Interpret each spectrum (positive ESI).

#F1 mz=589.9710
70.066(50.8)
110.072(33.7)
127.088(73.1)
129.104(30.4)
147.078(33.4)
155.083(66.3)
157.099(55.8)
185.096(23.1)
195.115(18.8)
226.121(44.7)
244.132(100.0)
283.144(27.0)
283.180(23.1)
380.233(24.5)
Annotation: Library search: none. No confident formula. By mass alone: 129.104 C6H13N2O+, 127.088 C6H11N2O+, 70.066 C4H8N+. Often a marker: 70.066 (proline immonium); isomers are possible. Retention 2.6 min.

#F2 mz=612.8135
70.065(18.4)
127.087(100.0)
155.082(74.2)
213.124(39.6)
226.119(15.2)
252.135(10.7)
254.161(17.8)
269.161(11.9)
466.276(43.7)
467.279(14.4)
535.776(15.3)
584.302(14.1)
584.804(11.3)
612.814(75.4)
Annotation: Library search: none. No confident formula. By mass alone: 70.065 C4H8N+. Often a marker: 70.065 (proline immonium); isomers are possible. Retention 2.5 min.

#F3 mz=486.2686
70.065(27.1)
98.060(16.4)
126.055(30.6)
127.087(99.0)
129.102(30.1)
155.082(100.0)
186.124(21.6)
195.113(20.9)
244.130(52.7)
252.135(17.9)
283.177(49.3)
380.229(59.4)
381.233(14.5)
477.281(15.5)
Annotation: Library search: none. No confident formula. By mass alone: 70.065 C4H8N+. Often a marker: 70.065 (proline immonium); isomers are possible. Retention 2.5 min.

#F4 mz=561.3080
70.066(45.9) = C4H8N+
126.057(27.7)
127.088(74.2) = C6H11N2O+
129.103(43.3) = C6H13N2O+
147.078(38.4)
155.083(100.0)
195.116(31.8)
244.132(73.3)
252.137(25.6)
283.179(24.6)
310.180(27.0)
380.232(30.7)
407.231(34.8)
561.312(30.7) = C27H41N6O7+ (precursor)
Annotation: Ion C27H41N6O7+, likely [M+H]+ of C27H40N6O7; structure open. This scan alone may not settle the call. Retention 2.6 min.
Chance of each structure for C27H40N6O7 [M+H]+: NCC(=O)N1CCCC1C(=O)N1CCCC1C(=O)N1CCCC1C(=O)N1CCCC1C(=O)N1CCCC1C(=O)O (0.30); none of these (0.70)

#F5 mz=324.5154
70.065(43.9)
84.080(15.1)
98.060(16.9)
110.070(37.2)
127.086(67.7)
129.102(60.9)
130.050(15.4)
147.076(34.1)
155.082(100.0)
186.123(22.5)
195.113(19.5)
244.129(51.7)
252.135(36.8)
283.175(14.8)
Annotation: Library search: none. No confident formula. By mass alone: 84.080 C5H10N+, 70.065 C4H8N+. Often a marker: 84.080 (lysine or pipecolate immonium), 70.065 (proline immonium); isomers are possible. Retention 2.5 min.

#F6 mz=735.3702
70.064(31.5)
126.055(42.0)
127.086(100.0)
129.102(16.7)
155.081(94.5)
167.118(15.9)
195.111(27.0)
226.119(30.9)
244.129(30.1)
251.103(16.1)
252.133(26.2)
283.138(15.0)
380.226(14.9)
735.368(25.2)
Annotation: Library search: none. No confident formula. By mass alone: 70.064 C4H8N+. Often a marker: 70.064 (proline immonium); isomers are possible. Retention 2.7 min.

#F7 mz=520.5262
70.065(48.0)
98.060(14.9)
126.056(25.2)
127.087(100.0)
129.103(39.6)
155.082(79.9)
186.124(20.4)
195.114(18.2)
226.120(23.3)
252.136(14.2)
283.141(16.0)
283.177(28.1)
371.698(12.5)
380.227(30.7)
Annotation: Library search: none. No confident formula. By mass alone: 70.065 C4H8N+. Often a marker: 70.065 (proline immonium); isomers are possible. Retention 2.5 min.

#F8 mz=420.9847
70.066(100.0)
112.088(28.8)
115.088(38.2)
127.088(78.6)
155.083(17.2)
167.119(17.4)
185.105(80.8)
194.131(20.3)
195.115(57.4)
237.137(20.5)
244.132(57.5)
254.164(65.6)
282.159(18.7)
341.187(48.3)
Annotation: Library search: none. No confident formula. By mass alone: 167.119 C9H15N2O+, 127.088 C6H11N2O+, 115.088 C5H11N2O+, 70.066 C4H8N+. Often a marker: 70.066 (proline immonium); isomers are possible. Retention 2.6 min.

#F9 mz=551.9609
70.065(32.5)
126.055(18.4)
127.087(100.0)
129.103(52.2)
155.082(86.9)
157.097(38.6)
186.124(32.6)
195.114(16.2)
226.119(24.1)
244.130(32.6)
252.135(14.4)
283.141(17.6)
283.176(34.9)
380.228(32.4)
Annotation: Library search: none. No confident formula. By mass alone: 70.065 C4H8N+. Often a marker: 70.065 (proline immonium); isomers are possible. Retention 2.5 min.

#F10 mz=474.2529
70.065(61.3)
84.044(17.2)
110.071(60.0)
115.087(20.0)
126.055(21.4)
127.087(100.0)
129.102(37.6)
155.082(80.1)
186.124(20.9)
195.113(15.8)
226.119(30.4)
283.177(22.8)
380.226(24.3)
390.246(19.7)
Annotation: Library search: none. No confident formula. By mass alone: 115.087 C5H11N2O+, 110.071 C5H8N3+, 84.044 C4H6NO+, 70.065 C4H8N+. Often a marker: 110.071 (histidine immonium), 84.044 (glutamate or glutamine fragment), 70.065 (proline immonium); isomers are possible. Retention 2.5 min.

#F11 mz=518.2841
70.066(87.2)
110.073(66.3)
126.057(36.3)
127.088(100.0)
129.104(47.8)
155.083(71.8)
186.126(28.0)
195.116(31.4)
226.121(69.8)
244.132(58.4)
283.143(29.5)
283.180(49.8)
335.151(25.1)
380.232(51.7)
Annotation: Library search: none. No confident formula. By mass alone: 129.104 C6H13N2O+, 127.088 C6H11N2O+, 126.057 C6H8NO2+, 70.066 C4H8N+. Often a marker: 70.066 (proline immonium); isomers are possible. Retention 2.6 min.

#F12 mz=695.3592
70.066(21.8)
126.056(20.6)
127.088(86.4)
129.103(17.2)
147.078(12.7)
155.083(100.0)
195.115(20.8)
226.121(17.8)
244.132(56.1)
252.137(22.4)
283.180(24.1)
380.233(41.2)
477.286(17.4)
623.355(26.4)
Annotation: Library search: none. No confident formula. By mass alone: 127.088 C6H11N2O+, 126.056 C6H8NO2+, 70.066 C4H8N+. Often a marker: 70.066 (proline immonium); isomers are possible. Retention 2.6 min.

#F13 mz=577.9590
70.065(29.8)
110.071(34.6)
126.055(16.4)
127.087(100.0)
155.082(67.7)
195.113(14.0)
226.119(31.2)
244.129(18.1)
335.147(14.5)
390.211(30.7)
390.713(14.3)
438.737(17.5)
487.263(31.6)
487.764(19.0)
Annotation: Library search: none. No confident formula. By mass alone: 70.065 C4H8N+. Often a marker: 70.065 (proline immonium); isomers are possible. Retention 2.5 min.

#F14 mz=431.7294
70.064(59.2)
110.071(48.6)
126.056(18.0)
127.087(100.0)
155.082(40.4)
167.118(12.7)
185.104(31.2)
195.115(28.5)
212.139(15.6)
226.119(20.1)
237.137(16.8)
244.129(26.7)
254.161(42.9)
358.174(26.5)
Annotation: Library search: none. No confident formula. By mass alone: 70.064 C4H8N+. Often a marker: 70.064 (proline immonium); isomers are possible. Retention 2.5 min.

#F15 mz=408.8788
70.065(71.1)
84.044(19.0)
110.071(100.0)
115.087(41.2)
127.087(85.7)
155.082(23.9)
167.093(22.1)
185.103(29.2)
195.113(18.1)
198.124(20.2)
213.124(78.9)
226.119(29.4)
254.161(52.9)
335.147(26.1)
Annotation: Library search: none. No confident formula. By mass alone: 115.087 C5H11N2O+, 84.044 C4H6NO+, 70.065 C4H8N+. Often a marker: 84.044 (glutamate or glutamine fragment), 70.065 (proline immonium); isomers are possible. Retention 2.5 min.

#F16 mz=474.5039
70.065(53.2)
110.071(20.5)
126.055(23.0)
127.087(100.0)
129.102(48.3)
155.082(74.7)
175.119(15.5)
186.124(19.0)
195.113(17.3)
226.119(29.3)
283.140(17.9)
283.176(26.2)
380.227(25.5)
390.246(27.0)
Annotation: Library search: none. No confident formula. By mass alone: 70.065 C4H8N+. Often a marker: 70.065 (proline immonium); isomers are possible. Retention 2.5 min.

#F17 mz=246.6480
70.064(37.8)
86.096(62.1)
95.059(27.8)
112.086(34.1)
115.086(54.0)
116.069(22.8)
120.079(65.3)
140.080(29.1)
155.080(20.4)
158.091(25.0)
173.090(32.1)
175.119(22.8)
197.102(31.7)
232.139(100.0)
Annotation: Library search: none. No confident formula. Retention 2.7 min.

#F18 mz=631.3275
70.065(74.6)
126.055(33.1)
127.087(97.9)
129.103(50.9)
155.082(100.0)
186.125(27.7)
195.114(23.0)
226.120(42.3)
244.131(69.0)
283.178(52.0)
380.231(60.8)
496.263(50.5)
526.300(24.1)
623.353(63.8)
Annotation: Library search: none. No confident formula. By mass alone: 129.103 C6H13N2O+, 70.065 C4H8N+. Often a marker: 70.065 (proline immonium); isomers are possible. Retention 2.7 min.

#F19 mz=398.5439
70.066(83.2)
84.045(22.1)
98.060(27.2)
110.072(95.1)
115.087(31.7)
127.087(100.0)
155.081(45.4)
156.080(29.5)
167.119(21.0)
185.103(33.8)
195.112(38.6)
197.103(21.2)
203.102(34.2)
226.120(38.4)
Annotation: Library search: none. No confident formula. By mass alone: 167.119 C9H15N2O+, 115.087 C5H11N2O+, 84.045 C4H6NO+, 70.066 C4H8N+. Often a marker: 84.045 (glutamate or glutamine fragment), 70.066 (proline immonium); isomers are possible. Retention 2.4 min.

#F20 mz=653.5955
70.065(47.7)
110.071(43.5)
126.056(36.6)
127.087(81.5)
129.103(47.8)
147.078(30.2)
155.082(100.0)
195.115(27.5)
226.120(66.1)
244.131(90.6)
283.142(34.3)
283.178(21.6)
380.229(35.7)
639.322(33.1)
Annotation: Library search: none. No confident formula. By mass alone: 70.065 C4H8N+. Often a marker: 70.065 (proline immonium); isomers are possible. Retention 2.7 min.

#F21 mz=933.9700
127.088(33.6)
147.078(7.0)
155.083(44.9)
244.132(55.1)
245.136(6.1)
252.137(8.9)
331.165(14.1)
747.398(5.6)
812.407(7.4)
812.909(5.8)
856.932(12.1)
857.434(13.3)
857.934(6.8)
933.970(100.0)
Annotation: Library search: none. No confident formula. By mass alone: 127.088 C6H11N2O+. Retention 2.7 min.

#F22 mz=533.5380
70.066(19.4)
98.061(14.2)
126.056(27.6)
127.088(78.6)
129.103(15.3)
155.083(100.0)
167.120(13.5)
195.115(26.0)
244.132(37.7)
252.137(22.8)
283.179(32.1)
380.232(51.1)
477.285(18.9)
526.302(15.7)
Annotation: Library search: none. No confident formula. By mass alone: 167.120 C9H15N2O+, 129.103 C6H13N2O+, 127.088 C6H11N2O+, 126.056 C6H8NO2+, 98.061 C5H8NO+, 70.066 C4H8N+. Often a marker: 70.066 (proline immonium); isomers are possible. Retention 2.6 min.

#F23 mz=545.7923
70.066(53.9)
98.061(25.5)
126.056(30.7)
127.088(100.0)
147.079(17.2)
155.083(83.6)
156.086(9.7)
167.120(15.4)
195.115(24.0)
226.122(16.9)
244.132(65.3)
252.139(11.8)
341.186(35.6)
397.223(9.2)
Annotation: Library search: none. No confident formula. By mass alone: 167.120 C9H15N2O+, 127.088 C6H11N2O+, 126.056 C6H8NO2+, 70.066 C4H8N+. Often a marker: 70.066 (proline immonium); isomers are possible. Retention 2.6 min.

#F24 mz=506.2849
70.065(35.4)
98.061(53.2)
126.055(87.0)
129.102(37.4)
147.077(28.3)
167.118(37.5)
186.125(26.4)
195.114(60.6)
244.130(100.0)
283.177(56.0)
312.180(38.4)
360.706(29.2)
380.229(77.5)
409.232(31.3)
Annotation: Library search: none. No confident formula. By mass alone: 70.065 C4H8N+. Often a marker: 70.065 (proline immonium); isomers are possible. Retention 2.5 min.

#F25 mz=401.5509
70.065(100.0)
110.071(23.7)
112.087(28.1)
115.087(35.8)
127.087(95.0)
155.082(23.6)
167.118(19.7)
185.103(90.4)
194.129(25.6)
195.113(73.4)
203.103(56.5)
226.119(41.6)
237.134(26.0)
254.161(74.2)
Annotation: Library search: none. No confident formula. By mass alone: 115.087 C5H11N2O+, 110.071 C5H8N3+, 70.065 C4H8N+. Often a marker: 110.071 (histidine immonium), 70.065 (proline immonium); isomers are possible. Retention 2.5 min.

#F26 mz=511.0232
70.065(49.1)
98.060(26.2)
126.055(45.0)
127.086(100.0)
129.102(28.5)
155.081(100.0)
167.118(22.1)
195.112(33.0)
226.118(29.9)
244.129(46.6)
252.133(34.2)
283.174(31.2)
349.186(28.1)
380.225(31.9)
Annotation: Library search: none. No confident formula. By mass alone: 70.065 C4H8N+. Often a marker: 70.065 (proline immonium); isomers are possible. Retention 2.7 min.

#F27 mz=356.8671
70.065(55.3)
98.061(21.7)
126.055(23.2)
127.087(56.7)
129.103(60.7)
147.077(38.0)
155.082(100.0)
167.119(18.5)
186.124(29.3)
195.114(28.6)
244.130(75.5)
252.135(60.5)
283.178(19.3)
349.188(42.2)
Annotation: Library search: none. No confident formula. By mass alone: 70.065 C4H8N+. Often a marker: 70.065 (proline immonium); isomers are possible. Retention 2.5 min.

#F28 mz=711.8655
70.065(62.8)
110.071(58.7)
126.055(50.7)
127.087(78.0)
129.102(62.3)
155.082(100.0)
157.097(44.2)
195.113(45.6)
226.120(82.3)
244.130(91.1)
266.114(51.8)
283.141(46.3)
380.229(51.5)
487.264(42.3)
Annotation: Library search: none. No confident formula. By mass alone: 70.065 C4H8N+. Often a marker: 70.065 (proline immonium); isomers are possible. Retention 2.7 min.

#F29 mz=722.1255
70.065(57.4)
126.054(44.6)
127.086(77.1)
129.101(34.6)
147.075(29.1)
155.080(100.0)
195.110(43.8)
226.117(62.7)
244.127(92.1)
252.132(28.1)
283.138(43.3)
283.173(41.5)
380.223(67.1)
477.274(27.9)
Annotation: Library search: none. No confident formula. By mass alone: 70.065 C4H8N+. Often a marker: 70.065 (proline immonium); isomers are possible. Retention 2.8 min.

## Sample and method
Organism or sample type: Homo sapiens
MS platform: maXis
Material: saliva
Extract: methanol
Method: Vials
Time: time point 8
Study: SEED - Saliva Metabolomics
